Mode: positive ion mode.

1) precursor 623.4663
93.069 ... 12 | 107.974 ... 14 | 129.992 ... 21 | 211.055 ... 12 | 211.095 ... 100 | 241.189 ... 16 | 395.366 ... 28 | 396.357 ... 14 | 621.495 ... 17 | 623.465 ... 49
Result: Unassigned. Retention 533 s.

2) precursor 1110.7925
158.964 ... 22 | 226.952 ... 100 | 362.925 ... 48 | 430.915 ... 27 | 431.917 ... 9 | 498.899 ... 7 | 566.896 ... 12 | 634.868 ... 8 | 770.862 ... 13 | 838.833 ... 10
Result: Probably not a sample metabolite as such: salt cluster ion, C16H12O28F6Na15+. (p = 0.89). Retention 579 s.

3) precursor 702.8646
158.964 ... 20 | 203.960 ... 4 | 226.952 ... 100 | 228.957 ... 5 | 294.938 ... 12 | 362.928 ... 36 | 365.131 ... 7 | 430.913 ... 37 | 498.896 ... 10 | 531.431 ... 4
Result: Probably not a sample metabolite as such: salt cluster ion, C10H6O16F6Na9+. (p = 0.91). Retention 574 s.

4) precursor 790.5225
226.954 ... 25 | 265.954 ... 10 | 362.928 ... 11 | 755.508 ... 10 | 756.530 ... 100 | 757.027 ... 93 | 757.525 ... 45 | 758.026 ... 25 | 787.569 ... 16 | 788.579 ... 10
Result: Ion formula probably C41H77NO11P+. Retention 558 s.

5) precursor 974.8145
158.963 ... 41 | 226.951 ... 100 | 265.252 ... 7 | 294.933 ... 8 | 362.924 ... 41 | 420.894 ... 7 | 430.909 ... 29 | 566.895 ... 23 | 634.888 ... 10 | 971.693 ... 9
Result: Ion formula probably C63H108NO6+. Some main peaks are unassigned, so the spectrum may be mixed. Retention 573 s.

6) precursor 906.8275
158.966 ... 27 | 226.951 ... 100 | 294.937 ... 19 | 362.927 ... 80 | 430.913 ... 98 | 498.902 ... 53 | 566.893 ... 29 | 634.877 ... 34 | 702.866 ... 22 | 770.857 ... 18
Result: Probably not a sample metabolite as such: salt cluster ion, C13H13O26Na14+. (p = 0.64). Retention 574 s.

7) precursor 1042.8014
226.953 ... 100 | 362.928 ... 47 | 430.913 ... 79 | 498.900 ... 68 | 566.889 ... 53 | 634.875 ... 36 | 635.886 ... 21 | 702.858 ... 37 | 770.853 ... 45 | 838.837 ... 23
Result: Ion formula probably C64H109NNaO8+. Another ion of the same compound would help confirm this. Some main peaks are unassigned, so the spectrum may be mixed. Retention 576 s.

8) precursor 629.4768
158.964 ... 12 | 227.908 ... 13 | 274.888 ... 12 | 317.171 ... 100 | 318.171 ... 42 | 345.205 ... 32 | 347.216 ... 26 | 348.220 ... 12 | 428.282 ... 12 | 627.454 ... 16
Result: Ion formula probably C39H65O6+. This scan alone may not settle the call. Some main peaks are unassigned, so the spectrum may be mixed. Retention 560 s.

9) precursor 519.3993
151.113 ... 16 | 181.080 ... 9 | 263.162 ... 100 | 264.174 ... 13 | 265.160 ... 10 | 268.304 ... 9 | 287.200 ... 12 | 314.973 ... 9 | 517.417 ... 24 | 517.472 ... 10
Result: Ion formula probably C30H56NaO5+. This scan alone may not settle the call. (p = 0.60). Retention 524 s.

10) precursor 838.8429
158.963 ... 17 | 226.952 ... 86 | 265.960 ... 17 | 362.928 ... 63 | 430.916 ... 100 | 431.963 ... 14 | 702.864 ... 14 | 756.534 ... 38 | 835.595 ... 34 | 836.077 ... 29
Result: Probably not a sample metabolite as such: salt cluster ion, C12H8O20F6Na11+. This scan alone may not settle the call. (p = 0.80). Retention 567 s.

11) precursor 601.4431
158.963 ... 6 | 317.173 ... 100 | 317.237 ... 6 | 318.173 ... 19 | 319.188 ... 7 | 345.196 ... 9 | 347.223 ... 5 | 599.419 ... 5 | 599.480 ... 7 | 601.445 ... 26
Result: Ion formula probably C37H61O6+. This scan alone may not settle the call. (p = 0.80). Retention 518 s.

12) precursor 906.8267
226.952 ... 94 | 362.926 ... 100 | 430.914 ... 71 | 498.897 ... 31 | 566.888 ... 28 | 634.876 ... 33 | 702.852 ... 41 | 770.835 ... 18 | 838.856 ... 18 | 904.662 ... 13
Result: Probably not a sample metabolite as such: salt cluster ion, C13H13O26Na14+. This scan alone may not settle the call. (p = 0.88). Retention 573 s.

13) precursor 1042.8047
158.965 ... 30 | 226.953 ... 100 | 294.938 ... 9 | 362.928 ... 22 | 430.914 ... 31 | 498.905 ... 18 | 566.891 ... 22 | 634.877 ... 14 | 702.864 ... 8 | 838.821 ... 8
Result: Ion formula probably C64H109NNaO8+. Another ion of the same compound would help confirm this. Some main peaks are unassigned, so the spectrum may be mixed. Retention 576 s.

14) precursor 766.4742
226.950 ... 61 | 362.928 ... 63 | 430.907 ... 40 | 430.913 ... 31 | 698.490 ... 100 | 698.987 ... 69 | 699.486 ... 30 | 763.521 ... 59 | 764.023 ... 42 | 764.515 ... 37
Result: Ion formula probably C41H68NO12+. Some main peaks are unassigned, so the spectrum may be mixed. Retention 531 s.

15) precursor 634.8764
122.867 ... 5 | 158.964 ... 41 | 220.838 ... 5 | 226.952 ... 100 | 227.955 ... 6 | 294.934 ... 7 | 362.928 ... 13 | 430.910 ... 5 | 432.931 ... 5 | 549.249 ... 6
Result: Reads as inorganic or metal-containing ion. (p = 0.80). Retention 575 s.

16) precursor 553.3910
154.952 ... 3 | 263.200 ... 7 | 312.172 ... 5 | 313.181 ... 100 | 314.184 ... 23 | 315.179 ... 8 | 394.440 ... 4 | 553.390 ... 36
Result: Peaks explained: 313.181 C15H30NaO3S+, 263.200 C17H27O2+. Ion formula probably C30H58NaO5S+. (p = 0.67). Retention 521 s.
Candidates for C30H58O5S [M+Na]+, with the chance of each: Didodecyl 3,3'-sulphinylbispropionate, CCCCCCCCCCCCOC(=O)CC[S+]([O-])CCC(=O)OCCCCCCCCCCCC 35%; other 65%

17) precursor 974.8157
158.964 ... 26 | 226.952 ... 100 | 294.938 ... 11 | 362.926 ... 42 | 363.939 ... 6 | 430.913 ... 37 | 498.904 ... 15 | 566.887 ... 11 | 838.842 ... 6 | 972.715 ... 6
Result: Ion formula probably C63H108NO6+. This scan alone may not settle the call. Some main peaks are unassigned, so the spectrum may be mixed. Retention 576 s.

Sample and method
Species named by the depositors: Homo sapiens
Instrument: maXis
Preparation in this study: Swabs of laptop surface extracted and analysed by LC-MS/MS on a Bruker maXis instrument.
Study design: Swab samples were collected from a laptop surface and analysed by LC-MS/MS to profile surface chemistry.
Setting: laptop surface
Material: laptop surface swab
Data set: laptop v3
